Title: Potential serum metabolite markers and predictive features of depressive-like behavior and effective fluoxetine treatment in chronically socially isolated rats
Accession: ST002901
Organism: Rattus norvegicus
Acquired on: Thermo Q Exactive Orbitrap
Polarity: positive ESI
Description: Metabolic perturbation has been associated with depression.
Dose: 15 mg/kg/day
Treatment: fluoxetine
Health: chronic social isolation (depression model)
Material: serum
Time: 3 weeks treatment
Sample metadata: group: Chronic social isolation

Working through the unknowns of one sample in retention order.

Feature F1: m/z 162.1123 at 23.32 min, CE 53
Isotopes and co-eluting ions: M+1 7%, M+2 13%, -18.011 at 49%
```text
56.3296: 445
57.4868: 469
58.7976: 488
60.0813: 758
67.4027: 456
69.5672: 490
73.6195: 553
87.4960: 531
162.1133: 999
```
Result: Best ion formula, uncertain: C7H16NO3+. A better scan would help confirm this. Much of the strong signal is not assigned to this ion.

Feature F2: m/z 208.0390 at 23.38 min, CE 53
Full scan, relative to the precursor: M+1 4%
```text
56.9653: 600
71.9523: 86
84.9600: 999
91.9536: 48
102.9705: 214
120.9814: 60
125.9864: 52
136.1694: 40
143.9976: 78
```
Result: Reads as inorganic or metal-containing ion.

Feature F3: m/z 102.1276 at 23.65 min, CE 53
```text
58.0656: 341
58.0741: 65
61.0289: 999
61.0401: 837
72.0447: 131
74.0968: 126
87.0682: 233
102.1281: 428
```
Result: Composition C6H16N+; not identified further. Much of the strong signal is not assigned to this ion. The spectrum may be mixed.

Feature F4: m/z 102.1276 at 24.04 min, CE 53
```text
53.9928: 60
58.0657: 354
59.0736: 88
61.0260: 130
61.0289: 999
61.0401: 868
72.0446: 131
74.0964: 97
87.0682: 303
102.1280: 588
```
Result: Ion C6H16N+, likely [M+H]+ of C6H15N; structure open. Much of the strong signal is not assigned to this ion. The spectrum may be mixed.

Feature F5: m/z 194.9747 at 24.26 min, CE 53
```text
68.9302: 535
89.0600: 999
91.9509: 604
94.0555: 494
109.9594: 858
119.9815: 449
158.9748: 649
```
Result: Reads as inorganic or metal-containing ion. The spectrum may be mixed.

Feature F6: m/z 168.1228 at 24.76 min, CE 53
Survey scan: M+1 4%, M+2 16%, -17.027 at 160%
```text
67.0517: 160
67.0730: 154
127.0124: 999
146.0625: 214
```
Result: Best ion formula, uncertain: C6H18NO4+. This ion alone may not settle the call. Much of the strong signal is not assigned to this ion.

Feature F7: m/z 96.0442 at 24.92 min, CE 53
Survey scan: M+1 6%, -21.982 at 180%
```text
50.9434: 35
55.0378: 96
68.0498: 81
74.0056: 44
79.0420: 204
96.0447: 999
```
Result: Ion C5H6NO+, likely [M+H]+ of C5H5NO; structure open.
Possible structures for C5H5NO [M+H]+ (probability): 33% Pyridine-N-oxide, [O-][n+]1ccccc1; 10% N-cyclopenta-2,4-dien-1-ylidenehydroxylamine, ON=C1C=CC=C1; 57% other
Peak assignments: m/z 96.0447 precursor; m/z 79.0420 C5H5N+•; m/z 68.0498 C4H6N+ (CO lost)

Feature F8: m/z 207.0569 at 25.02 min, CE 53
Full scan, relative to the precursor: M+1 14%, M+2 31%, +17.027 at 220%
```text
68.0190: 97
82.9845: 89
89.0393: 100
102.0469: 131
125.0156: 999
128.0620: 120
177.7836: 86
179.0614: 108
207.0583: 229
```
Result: Composition C12H12ClO+; not identified further. A better scan would help confirm this.
Peak assignments: m/z 207.0583 precursor; m/z 128.0620 C10H8+•; m/z 125.0156 C7H6Cl+ (C5H6O lost); m/z 102.0469 C8H6+•; m/z 89.0393 C7H5+ (C5H7ClO lost)

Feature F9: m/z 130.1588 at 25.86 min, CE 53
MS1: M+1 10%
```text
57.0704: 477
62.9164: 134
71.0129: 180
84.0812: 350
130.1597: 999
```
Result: Composition C8H20N+; not identified further.

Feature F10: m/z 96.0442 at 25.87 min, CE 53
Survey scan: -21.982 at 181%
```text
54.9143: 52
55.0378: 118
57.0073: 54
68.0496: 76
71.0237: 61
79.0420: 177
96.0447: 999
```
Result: Composition C5H6NO+; not identified further. A better scan would help confirm this.

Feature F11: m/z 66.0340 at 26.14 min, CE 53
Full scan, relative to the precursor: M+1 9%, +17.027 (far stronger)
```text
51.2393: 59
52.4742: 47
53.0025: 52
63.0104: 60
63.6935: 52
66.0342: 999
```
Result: Best ion formula, uncertain: C4H4N+. This ion alone may not settle the call.

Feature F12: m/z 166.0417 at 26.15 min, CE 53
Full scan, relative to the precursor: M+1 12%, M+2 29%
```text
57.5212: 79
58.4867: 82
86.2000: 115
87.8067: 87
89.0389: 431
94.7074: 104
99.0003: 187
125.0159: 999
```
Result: Composition C9H9ClN+; not identified further. Class: Benzene and substituted derivatives.
Peak assignments: m/z 125.0159 C7H6Cl+ (C2H3N lost); m/z 99.0003 C5H4Cl+ (C4H5N lost); m/z 89.0389 C7H5+ (C2H4ClN lost)

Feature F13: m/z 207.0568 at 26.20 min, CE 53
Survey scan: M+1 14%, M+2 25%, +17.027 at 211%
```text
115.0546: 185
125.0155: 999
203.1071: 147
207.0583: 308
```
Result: Composition C12H12ClO+; not identified further. A better scan would help confirm this.
Peak assignments: m/z 207.0583 precursor; m/z 125.0155 C7H6Cl+ (C5H6O lost); m/z 115.0546 C9H7+ (C3H5ClO lost)

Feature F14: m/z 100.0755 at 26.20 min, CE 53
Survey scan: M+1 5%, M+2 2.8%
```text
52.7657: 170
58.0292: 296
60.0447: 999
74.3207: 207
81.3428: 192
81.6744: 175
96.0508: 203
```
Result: Composition C5H10NO+; not identified further.
Peak assignments: m/z 60.0447 C2H6NO+ (C3H4 lost); m/z 58.0292 C2H4NO+ (C3H6 lost)

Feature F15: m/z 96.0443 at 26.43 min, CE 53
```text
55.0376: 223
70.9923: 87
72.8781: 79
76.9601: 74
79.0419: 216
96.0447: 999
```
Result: Ion C5H6NO+, likely [M+H]+ of C5H5NO; structure open. The spectrum may be mixed.
